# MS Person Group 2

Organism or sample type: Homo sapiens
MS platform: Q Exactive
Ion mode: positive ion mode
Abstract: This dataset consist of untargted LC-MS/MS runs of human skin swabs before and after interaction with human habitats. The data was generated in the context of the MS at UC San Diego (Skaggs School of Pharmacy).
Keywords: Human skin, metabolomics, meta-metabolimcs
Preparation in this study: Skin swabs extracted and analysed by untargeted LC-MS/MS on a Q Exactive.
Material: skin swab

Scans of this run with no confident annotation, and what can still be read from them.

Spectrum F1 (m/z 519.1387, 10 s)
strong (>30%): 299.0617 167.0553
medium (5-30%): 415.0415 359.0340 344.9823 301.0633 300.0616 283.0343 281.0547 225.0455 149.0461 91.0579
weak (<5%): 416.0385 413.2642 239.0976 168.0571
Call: Reads as siloxane background ion. Confidence 0.95.

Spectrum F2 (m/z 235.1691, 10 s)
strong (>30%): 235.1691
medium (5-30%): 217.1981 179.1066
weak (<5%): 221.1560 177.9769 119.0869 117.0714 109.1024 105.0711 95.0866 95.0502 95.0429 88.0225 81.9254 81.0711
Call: Composition C15H23O2+; not identified further. This scan alone may not settle the call.

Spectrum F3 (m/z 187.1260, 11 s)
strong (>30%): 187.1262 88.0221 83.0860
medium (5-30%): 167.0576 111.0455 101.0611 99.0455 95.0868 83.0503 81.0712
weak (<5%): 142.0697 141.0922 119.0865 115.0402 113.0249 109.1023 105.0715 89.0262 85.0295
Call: Likely 3-cyclohexyl-1,1-dimethylthiourea, CN(C)C(=S)NC1CCCCC1 (C9H18N2S, [M+H]+). This scan alone may not settle the call. Confidence 0.73.
Peaks: 187.1262 = precursor; 88.0221 = C3H6NS+ (C6H13N lost); 83.0860 = C6H11+
Ranked candidates for C9H18N2S [M+H]+: 3-cyclohexyl-1,1-dimethylthiourea, CN(C)C(=S)NC1CCCCC1, p=73%; other, p=27%

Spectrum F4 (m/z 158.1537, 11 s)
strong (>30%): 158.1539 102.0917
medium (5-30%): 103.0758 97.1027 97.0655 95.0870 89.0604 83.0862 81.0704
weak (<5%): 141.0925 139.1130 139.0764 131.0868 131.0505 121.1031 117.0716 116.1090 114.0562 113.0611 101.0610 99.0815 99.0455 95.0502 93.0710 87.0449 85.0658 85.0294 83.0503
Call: Likely formula C9H19NO ([M+H]+, ion C9H20NO+). Confidence 0.85.
Peaks: 158.1539 = precursor; 102.0917 = C5H12NO+ (C4H8 lost); 83.0862 = C6H11+ (C3H9NO lost); 81.0704 = C6H9+ (C3H11NO lost)

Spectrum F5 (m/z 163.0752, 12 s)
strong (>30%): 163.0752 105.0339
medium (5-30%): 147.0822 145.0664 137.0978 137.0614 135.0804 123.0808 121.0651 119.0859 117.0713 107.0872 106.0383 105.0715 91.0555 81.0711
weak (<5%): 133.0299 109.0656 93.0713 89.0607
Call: Composition C10H11O2+; not identified further. This scan alone may not settle the call. Confidence 0.97.
Peaks: 163.0752 = precursor; 121.0651 = C8H9O+ (C2H2O lost); 119.0859 = C9H11+ (CO2 lost); 105.0339 = C7H5O+ (C3H6O lost)
Ranked candidates for C10H10O2 [M+H]+: Benzoylacetone, CC(=O)CC(=O)c1ccccc1, p=24%; Allyl benzoate, C=CCOC(=O)c1ccccc1, p=6%; other, p=70%

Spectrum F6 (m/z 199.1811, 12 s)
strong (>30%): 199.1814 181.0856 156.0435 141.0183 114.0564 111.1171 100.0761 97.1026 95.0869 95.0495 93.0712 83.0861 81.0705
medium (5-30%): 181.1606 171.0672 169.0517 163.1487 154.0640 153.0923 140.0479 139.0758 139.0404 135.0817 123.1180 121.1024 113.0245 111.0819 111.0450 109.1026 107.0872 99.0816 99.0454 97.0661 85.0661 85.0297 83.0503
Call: Tentative composition C11H23N2O+. This ion alone may not settle the call.

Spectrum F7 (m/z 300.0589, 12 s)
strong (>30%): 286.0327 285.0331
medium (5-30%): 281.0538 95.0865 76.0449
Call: Reads as siloxane background ion. This scan alone may not settle the call. Confidence 0.93.

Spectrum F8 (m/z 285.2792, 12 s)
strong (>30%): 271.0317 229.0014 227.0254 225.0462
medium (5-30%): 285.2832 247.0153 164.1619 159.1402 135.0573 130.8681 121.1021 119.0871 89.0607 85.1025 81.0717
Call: Tentative composition C18H37O2+. Some main peaks are unassigned, so the spectrum may be mixed.

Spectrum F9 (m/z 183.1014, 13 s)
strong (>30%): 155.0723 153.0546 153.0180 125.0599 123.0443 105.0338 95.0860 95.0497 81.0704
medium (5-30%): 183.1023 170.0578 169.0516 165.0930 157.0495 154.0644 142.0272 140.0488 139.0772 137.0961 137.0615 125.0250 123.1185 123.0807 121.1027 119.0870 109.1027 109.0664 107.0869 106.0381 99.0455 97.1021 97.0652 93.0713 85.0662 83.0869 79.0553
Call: Likely formula C10H14O3 ([M+H]+, ion C10H15O3+). Confidence 0.84.
Peaks: 183.1023 = precursor; 153.0546 = C8H9O3+ (C2H6 lost); 137.0961 = C9H13O+ (CH2O2 lost); 125.0599 = C7H9O2+ (C3H6O lost); 123.0443 = C7H7O2+ (C3H8O lost); 105.0338 = C7H5O+ (C3H10O2 lost); 97.1021 = C7H13+ (C3H2O3 lost); 97.0652 = C6H9O+ (C4H6O2 lost); 95.0860 = C7H11+ (C3H4O3 lost); 95.0497 = C6H7O+ (C4H8O2 lost); 81.0704 = C6H9+; 79.0553 = C6H7+

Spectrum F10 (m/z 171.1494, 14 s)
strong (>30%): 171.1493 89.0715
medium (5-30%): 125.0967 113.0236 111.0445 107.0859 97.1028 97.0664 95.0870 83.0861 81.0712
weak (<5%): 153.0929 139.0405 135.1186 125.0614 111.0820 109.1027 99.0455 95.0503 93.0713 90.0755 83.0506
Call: Likely formula C9H18N2O ([M+H]+, ion C9H19N2O+). Confidence 0.88.
Peaks: 171.1493 = precursor; 107.0859 = C8H11+ (CH8N2O lost); 89.0715 = C3H9N2O+ (C6H10 lost); 83.0861 = C6H11+ (C3H8N2O lost)
Ranked candidates for C9H18N2O [M+H]+: 3-Cyclohexyl-1,1-dimethylurea, CN(C)C(=O)NC1CCCCC1, p=24%; 1-Cyclohexyl-3-ethylurea, CCNC(=O)NC1CCCCC1, p=5%; other, p=71%

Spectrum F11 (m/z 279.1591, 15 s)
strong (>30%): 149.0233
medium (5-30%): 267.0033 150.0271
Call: [M+H]+ of C16H22O4; a weak lead is Dibutyl phthalate, CCCCOC(=O)c1ccccc1C(=O)OCCCC or something close to it. Likely class: Benzene and substituted derivatives. This scan alone may not settle the call. Confidence 0.58.
Peaks: 149.0233 = C8H5O3+
Ranked candidates for C16H22O4 [M+H]+: Dibutyl phthalate, CCCCOC(=O)c1ccccc1C(=O)OCCCC, p=58%; Diisobutyl phthalate, CC(C)COC(=O)c1ccccc1C(=O)OCC(C)C, p=10%; other, p=32%

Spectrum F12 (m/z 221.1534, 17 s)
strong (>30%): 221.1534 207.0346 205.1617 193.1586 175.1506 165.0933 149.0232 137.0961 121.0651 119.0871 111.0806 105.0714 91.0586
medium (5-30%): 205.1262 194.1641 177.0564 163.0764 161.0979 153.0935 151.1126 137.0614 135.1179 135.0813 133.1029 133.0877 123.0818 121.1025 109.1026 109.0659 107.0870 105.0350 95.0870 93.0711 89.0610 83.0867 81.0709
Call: Tentative composition C14H21O2+.

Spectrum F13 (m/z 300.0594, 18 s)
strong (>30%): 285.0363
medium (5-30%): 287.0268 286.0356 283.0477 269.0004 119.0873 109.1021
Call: Reads as siloxane background ion. This scan alone may not settle the call. Confidence 0.93.

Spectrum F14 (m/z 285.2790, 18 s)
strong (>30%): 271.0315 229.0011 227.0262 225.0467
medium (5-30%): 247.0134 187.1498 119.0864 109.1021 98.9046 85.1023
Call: Tentative composition C18H37O2+. Some main peaks are unassigned, so the spectrum may be mixed.

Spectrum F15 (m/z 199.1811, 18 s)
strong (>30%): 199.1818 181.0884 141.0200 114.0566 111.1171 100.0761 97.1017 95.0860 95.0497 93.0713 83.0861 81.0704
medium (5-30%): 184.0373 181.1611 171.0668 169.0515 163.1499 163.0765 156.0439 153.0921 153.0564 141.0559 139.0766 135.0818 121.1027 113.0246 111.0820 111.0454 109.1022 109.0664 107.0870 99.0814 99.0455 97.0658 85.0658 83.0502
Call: Tentative composition C11H23N2O+. This ion alone may not settle the call.

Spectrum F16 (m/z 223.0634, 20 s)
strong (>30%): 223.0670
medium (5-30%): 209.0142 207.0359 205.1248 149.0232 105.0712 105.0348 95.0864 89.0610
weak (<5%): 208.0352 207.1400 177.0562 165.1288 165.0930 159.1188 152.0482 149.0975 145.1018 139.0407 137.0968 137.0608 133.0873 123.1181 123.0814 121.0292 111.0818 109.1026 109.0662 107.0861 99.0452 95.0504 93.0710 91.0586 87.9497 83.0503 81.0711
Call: Fragments with one fitting formula: 107.0861 C8H11+.
